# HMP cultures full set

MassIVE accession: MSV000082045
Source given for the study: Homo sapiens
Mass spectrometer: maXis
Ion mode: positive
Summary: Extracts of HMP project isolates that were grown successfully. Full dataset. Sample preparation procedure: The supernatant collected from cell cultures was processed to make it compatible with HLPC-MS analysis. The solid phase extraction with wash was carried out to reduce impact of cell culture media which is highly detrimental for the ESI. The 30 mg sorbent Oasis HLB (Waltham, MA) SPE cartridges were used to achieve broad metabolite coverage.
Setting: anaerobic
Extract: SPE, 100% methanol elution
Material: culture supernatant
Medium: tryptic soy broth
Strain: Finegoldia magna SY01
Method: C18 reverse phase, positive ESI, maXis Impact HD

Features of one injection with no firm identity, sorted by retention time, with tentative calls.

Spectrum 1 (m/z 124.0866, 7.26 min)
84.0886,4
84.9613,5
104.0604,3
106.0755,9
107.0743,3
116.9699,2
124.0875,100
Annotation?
Likely formula C6H9N3 ([M+H]+, ion C6H10N3+).

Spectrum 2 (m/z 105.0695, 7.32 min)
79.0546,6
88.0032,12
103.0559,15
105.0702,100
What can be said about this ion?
The ion is C8H9+. This scan alone may not settle the call.

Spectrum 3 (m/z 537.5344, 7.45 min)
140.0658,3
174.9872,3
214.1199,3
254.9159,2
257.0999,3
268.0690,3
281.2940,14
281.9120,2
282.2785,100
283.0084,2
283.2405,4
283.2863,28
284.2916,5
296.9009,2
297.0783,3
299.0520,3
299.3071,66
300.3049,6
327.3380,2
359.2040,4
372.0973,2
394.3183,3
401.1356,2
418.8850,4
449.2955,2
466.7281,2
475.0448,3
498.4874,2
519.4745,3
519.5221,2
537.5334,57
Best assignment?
[M+H]+ of C34H68N2O2; a weak lead is N-[2-(hexadecanoylamino)ethyl]hexadecanamide, CCCCCCCCCCCCCCCC(=O)NCCNC(=O)CCCCCCCCCCCCCCC or something close to it.
Ranked candidates for C34H68N2O2 [M+H]+: N-[2-(hexadecanoylamino)ethyl]hexadecanamide, CCCCCCCCCCCCCCCC(=O)NCCNC(=O)CCCCCCCCCCCCCCC 0.64 | none of these 0.36
Assigned peaks: 281.2940 = C18H37N2+ | 282.2785 = C18H36NO+ | 299.3071 = C18H39N2O+ | 537.5334 = C34H69N2O2+ (precursor)

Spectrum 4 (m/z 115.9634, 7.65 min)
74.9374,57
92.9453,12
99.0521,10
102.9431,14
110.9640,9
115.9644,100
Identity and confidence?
Reads as inorganic or metal-containing ion. This scan alone may not settle the call.

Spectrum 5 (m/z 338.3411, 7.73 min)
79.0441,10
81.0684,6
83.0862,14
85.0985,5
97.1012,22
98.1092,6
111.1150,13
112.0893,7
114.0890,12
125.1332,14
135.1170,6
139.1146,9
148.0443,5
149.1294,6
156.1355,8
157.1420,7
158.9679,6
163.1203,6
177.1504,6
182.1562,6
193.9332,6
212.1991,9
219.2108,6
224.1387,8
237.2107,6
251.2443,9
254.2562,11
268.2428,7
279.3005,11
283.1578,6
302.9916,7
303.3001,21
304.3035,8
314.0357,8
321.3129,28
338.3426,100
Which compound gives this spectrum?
Likely the lipid FA 22:1 amide (C22H43NO, [M+H]+).

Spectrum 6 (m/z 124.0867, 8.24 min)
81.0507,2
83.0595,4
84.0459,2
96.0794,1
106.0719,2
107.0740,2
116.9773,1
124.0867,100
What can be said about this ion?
Ion formula probably C6H10N3+.

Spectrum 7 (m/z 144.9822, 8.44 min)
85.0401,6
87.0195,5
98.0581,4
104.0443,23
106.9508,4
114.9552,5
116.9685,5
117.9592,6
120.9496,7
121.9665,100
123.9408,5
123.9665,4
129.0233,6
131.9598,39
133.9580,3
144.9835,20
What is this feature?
Ion formula probably C2H7ClO3P+. This scan alone may not settle the call. Some main peaks are unassigned, so the spectrum may be mixed.

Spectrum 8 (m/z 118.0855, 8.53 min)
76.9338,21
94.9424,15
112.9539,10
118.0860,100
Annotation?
Ion formula probably C5H12NO2+. This scan alone may not settle the call.

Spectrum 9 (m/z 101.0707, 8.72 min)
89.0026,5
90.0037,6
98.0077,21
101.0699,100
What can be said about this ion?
The ion is C4H9N2O+. This scan alone may not settle the call.

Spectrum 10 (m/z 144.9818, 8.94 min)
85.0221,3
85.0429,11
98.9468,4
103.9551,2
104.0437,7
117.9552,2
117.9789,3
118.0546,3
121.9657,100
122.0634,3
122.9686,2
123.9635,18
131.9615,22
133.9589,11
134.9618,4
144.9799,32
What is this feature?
Reads as inorganic or metal-containing ion.

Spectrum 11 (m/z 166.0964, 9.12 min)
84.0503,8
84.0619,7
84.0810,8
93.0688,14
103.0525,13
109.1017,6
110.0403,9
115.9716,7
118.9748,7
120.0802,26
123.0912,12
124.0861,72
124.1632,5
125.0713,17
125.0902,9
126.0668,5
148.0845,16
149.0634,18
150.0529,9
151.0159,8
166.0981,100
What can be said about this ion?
Likely formula C8H11N3O ([M+H]+, ion C8H12N3O+). This scan alone may not settle the call.
Assigned peaks: 84.0810 = C5H10N+ loss of C3H2N2O | 93.0688 = C7H9+ loss of CH3N3O | 123.0912 = C7H11N2+ loss of HNCO | 124.0861 = C6H10N3+ loss of C2H2O | 125.0713 = C6H9N2O+ loss of C2H3N | 126.0668 = C5H8N3O+ loss of C3H4 | 166.0981 = C8H12N3O+ (precursor)

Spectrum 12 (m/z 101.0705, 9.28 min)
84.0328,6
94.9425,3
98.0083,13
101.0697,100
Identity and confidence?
The ion is C4H9N2O+. This scan alone may not settle the call.

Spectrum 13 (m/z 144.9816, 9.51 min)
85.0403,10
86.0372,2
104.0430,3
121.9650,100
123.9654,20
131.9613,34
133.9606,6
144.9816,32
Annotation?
Reads as inorganic or metal-containing ion.

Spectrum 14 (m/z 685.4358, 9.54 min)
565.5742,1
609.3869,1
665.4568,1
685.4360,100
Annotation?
The ion is C42H63NaO4P+. This ion alone may not settle the call.

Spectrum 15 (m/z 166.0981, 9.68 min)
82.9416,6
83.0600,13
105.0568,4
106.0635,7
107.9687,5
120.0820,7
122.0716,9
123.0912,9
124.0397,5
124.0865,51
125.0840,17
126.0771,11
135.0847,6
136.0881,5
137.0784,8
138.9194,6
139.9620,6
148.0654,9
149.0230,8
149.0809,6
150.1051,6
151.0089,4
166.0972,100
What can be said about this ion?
The ion is C8H12N3O+. This scan alone may not settle the call.

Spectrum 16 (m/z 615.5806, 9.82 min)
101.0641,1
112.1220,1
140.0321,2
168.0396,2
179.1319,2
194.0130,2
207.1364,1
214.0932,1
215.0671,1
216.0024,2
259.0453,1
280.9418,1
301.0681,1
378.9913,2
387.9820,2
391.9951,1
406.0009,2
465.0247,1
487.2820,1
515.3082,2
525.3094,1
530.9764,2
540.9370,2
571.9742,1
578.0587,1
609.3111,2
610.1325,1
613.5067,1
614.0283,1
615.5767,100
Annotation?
The ion is C38H76N2NaO2+. This ion alone may not settle the call.
